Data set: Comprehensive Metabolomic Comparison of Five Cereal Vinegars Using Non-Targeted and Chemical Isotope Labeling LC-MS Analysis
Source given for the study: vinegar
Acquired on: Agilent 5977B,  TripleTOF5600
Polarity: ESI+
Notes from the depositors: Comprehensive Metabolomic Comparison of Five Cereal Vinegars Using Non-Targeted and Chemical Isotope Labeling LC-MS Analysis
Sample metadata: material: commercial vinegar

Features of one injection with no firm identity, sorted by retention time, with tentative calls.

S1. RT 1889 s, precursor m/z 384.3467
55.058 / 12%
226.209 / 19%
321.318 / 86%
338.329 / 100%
Best ion formula, uncertain: C23H46NO3+. Some main peaks are unassigned, so the spectrum may be mixed.

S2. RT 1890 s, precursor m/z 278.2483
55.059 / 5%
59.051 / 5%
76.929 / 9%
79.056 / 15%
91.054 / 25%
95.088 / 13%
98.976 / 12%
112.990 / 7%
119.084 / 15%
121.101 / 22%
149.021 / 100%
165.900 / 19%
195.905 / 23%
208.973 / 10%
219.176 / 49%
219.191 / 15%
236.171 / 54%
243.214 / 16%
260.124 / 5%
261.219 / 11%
Mass differences fit C3H9N to 219.176. Low-mass fragments fit 91.054 C7H7+.

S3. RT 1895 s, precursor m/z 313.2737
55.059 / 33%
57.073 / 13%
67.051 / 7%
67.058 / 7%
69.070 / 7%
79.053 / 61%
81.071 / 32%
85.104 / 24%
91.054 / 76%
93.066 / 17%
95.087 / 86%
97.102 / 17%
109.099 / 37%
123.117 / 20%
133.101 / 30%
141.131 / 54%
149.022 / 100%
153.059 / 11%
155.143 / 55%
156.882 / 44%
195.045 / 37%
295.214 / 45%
Best ion formula, uncertain: C19H37O3+.

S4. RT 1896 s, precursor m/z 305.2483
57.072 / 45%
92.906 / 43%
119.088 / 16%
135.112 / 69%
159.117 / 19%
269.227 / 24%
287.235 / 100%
Best ion formula, uncertain: C20H33O2+. The call may need more than this one scan.

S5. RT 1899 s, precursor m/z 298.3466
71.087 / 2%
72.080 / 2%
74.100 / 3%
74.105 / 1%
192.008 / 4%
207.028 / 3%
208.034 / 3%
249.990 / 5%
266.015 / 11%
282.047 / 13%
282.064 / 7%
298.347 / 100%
Best ion formula, uncertain: C20H44N+.

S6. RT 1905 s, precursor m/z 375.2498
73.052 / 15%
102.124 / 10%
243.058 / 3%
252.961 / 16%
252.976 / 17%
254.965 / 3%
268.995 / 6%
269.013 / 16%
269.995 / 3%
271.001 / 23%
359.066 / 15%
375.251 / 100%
Best ion formula, uncertain: C21H36NaO4+. This ion alone may not settle the call. Some main peaks are unassigned, so the spectrum may be mixed.

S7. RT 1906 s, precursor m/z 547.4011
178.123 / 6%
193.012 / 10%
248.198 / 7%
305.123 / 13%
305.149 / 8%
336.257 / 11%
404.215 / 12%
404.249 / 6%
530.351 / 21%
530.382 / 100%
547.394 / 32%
Ion C29H56NO8+, likely [M+NH4]+ of C29H52O8; structure open. What was isolated is the M+1 isotope of that ion.

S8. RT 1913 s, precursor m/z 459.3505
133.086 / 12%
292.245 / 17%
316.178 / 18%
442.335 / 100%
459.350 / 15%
Best ion formula, uncertain: C25H48NO6+. What was isolated is the M+1 isotope of that ion.
